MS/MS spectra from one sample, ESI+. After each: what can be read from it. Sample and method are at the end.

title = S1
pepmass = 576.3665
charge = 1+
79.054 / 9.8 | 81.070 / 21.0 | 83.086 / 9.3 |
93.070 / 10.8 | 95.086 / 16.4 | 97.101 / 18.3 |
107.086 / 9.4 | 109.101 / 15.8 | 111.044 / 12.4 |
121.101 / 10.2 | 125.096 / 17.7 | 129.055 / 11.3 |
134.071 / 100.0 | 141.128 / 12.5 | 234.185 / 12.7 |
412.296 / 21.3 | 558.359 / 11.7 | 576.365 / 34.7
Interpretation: Formula candidates: C31H50N3O7+, score 0.57. The first would be C31H49N3O7 as [M+H]+. Assuming C31H50N3O7+: fragment formulas: 412.296 C25H38N3O2+, 234.185 C15H24NO+, 141.128 C9H17O+, 134.071 C7H8N3+, 129.055 C6H9O3+, 111.044 C6H7O2+, 109.101 C8H13+, 107.086 C8H11+, 97.101 C7H13+, 95.086 C7H11+, 93.070 C7H9+, 83.086 C6H11+, 81.070 C6H9+, 79.054 C6H7+. Observed at 5.9 min.

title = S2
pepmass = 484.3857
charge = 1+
85.101 / 25.7 "C6H13+" | 89.060 / 100.0 "C4H9O2+" | 117.091 / 4.7 "C6H13O2+" |
133.086 / 45.1 | 177.112 / 12.2 "C8H17O4+" | 229.217 / 6.8 "C14H29O2+" |
273.243 / 4.6 | 327.202 / 7.2 "C14H31O8+" | 467.359 / 13.9 "C24H51O8+"
Interpretation: [M+NH4]+ of C24H50O8; a weak lead is CCCCCCCCCCOCCOCCOCCOCCOCCOCCOCCO or something close to it. Class: Organooxygen compounds. Observed at 5.9 min.
Ranked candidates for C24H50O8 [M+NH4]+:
  0.66 CCCCCCCCCCOCCOCCOCCOCCOCCOCCOCCO
  0.34 something else

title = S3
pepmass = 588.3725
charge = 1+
81.070 / 15.9 "C6H9+" | 83.086 / 16.6 "C6H11+" | 93.070 / 13.8 "C7H9+" |
95.086 / 15.3 "C7H11+" | 97.101 / 43.2 "C7H13+" | 107.086 / 14.9 "C8H11+" |
109.101 / 100.0 "C8H13+" | 119.085 / 12.7 "C9H11+" | 125.096 / 72.0 |
155.107 / 13.6 "C9H15O2+" | 171.102 / 14.2 "C9H15O3+" | 173.117 / 27.8 "C9H17O3+" |
189.112 / 61.7 "C9H17O4+" | 227.128 / 98.8 "C12H19O4+" | 381.228 / 30.8 "C21H33O6+" |
383.243 / 43.1 "C21H35O6+" | 399.238 / 79.9 "C21H35O7+" | 553.338 / 44.0 "C30H49O9+"
Interpretation: Tentative composition C30H54NO10+. Observed at 5.9 min.

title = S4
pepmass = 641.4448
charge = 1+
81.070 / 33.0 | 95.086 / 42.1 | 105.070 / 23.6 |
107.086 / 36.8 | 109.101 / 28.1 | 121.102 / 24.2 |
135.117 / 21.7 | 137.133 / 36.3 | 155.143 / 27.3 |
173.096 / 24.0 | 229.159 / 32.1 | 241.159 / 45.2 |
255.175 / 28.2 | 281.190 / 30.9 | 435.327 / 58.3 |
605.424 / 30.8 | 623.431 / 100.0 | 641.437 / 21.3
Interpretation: Losses from the precursor: 2 H2O to 605.424. Fragments with one fitting formula: 155.143 C10H19O+, 137.133 C10H17+, 135.117 C10H15+, 109.101 C8H13+, 107.086 C8H11+, 105.070 C8H9+, 95.086 C7H11+, 81.070 C6H9+. Observed at 5.9 min.

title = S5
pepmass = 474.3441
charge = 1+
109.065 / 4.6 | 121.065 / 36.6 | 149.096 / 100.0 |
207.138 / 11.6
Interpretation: Formula candidates: C25H48NO7+, score 0.57. Assuming C25H48NO7+: assigned ions: 207.138 C13H19O2+, 121.065 C8H9O+, 109.065 C7H9O+. Observed at 5.9 min.

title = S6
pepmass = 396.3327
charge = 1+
85.101 / 28.0 "C6H13+" | 89.060 / 100.0 "C4H9O2+" | 133.086 / 44.6 |
177.112 / 7.5 "C8H17O4+" | 229.216 / 6.0 | 239.149 / 15.3 "C10H23O6+" |
379.306 / 26.5 "C20H43O6+"
Interpretation: [M+NH4]+ of C20H42O6; a weak lead is 2-[2-[2-[2-(2-decoxyethoxy)ethoxy]ethoxy]ethoxy]ethanol, CCCCCCCCCCOCCOCCOCCOCCOCCO or something close to it. Class: Organooxygen compounds. Observed at 5.9 min.
Ranked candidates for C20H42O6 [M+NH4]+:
  0.52 2-[2-[2-[2-(2-decoxyethoxy)ethoxy]ethoxy]ethoxy]ethanol, CCCCCCCCCCOCCOCCOCCOCCOCCO
  0.06 CCCCC(C)CCCCOCCOCCOCCOCCOCCO
  0.05 CCCCCCC(C)CCOCCOCCOCCOCCOCCO
  0.04 CC(C)CCCCCCCOCCOCCOCCOCCOCCO
  0.04 CCCCCC(C)CCCOCCOCCOCCOCCOCCO
  0.29 something else

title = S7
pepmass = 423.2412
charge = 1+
81.070 / 8.1 "C6H9+" | 93.070 / 7.0 "C7H9+" | 95.086 / 6.7 "C7H11+" |
99.008 / 77.9 "C4H3O3+" | 101.023 / 33.2 "C4H5O3+" | 105.070 / 4.4 "C8H9+" |
107.086 / 7.3 "C8H11+" | 109.101 / 9.1 "C8H13+" | 117.018 / 13.9 "C4H5O4+" |
121.101 / 4.9 | 133.101 / 4.0 | 152.986 / 4.7 "C3H5O5S+" |
180.980 / 32.9 "C4H5O6S+" | 198.991 / 100.0 "C4H7O7S+"
Interpretation: [M+H]+ of C20H38O7S; a weak lead is Docusate, CCCCC(CC)COC(=O)CC(C(=O)OCC(CC)CCCC)S(=O)(=O)O or something close to it. Observed at 5.9 min.
Ranked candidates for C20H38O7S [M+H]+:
  0.28 Docusate, CCCCC(CC)COC(=O)CC(C(=O)OCC(CC)CCCC)S(=O)(=O)O
  0.04 1,4-di(octan-3-yloxy)-1,4-dioxobutane-2-sulfonic acid, CCCCCC(CC)OC(=O)CC(C(=O)OC(CC)CCCCC)S(=O)(=O)O
  0.04 CC(C)CCCC(C)OC(=O)CC(C(=O)OC(C)CCCC(C)C)S(=O)(=O)O
  0.04 1,4-dioctoxy-1,4-dioxobutane-2-sulfonic acid, CCCCCCCCOC(=O)CC(C(=O)OCCCCCCCC)S(=O)(=O)O
  0.03 1,4-dioxo-1,4-bis(2-propylpentoxy)butane-2-sulfonic acid, CCCC(CCC)COC(=O)CC(C(=O)OCC(CCC)CCC)S(=O)(=O)O
  0.57 something else

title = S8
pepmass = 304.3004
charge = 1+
91.054 / 74.1 "C7H7+" | 212.237 / 41.5 "C14H30N+" | 304.300 / 100.0 "C21H38N+ precursor"
Interpretation: Benzododecinium, CCCCCCCCCCCC[N+](C)(C)Cc1ccccc1 or a close isomer (C21H38N, [M]+). Class: Benzene and substituted derivatives. Observed at 5.9 min.
Ranked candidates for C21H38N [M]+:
  0.97 Benzododecinium, CCCCCCCCCCCC[N+](C)(C)Cc1ccccc1
  0.03 something else

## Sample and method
Species named by the depositors: Homo sapiens
Instrument: Q Exactive
Preparation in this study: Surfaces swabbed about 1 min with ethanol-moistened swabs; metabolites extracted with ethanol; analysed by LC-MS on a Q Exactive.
Extract: ethanol
Setting: house
Material: surface swab
Dataset: Homechem LCMS data
MassIVE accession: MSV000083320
